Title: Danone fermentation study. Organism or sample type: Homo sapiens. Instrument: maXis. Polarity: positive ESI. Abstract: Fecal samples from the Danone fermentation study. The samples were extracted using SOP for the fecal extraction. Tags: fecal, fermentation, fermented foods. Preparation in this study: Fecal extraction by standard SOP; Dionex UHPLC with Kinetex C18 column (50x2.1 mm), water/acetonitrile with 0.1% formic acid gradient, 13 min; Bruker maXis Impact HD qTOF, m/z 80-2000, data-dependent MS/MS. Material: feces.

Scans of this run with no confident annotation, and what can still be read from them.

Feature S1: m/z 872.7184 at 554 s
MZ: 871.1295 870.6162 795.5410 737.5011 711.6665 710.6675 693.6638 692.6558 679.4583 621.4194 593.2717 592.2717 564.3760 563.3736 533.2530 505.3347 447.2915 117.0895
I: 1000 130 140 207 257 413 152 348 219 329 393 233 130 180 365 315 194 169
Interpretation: Neutral losses: C6H12O6 to 692.6558. Peaks explained: 711.6665 C48H87O3+, 710.6675 C44H88NO5+, 692.6558 C44H86NO4+, 564.3760 C28H54NO10+, 505.3347 C26H49O9+. Composition C50H98NO10+; not identified further.

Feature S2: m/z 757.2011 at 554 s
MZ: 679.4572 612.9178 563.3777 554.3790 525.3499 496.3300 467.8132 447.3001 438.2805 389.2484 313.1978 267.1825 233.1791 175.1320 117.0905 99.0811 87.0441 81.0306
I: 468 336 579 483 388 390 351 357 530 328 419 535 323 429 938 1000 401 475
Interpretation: Small ions: 87.0441 C4H7O2+. Formula: undetermined. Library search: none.

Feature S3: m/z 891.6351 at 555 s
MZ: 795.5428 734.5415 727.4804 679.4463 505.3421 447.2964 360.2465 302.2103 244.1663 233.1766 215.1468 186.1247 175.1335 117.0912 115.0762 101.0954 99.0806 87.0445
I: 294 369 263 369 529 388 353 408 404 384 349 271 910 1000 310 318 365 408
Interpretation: Small ions: 117.0912 C6H13O2+, 99.0806 C6H11O+, 87.0445 C4H7O2+. Formula: undetermined. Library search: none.

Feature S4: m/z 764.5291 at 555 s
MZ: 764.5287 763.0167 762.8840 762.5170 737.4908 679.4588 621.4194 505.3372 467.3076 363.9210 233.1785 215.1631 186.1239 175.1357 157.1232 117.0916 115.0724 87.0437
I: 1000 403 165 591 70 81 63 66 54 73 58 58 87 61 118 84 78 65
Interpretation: Small ions: 117.0916 C6H13O2+, 87.0437 C4H7O2+. Formula: undetermined. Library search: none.

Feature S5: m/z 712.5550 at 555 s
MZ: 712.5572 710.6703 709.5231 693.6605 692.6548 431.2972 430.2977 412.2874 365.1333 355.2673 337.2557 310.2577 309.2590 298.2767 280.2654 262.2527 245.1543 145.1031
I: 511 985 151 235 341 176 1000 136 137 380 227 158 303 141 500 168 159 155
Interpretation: Formula: undetermined. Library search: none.

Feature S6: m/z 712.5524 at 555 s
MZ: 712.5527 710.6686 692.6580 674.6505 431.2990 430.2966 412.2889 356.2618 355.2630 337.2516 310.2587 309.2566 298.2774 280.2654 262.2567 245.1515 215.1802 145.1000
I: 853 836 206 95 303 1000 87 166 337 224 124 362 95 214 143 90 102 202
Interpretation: Composition C44H74NO6+; not identified further. This scan alone may not settle the call.

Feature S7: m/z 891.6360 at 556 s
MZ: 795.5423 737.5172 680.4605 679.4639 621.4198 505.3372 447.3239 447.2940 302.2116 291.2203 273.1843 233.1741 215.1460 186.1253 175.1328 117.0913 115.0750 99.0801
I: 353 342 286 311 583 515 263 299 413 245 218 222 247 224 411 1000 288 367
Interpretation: Small ions: 117.0913 C6H13O2+, 115.0750 C6H11O2+, 99.0801 C6H11O+. Formula: undetermined. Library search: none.

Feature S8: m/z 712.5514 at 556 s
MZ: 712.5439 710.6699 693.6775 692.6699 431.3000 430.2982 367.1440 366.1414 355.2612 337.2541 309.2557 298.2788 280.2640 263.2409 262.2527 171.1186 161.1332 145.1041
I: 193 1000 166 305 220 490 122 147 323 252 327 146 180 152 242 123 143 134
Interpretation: Composition C44H74NO6+; not identified further. This scan alone may not settle the call.
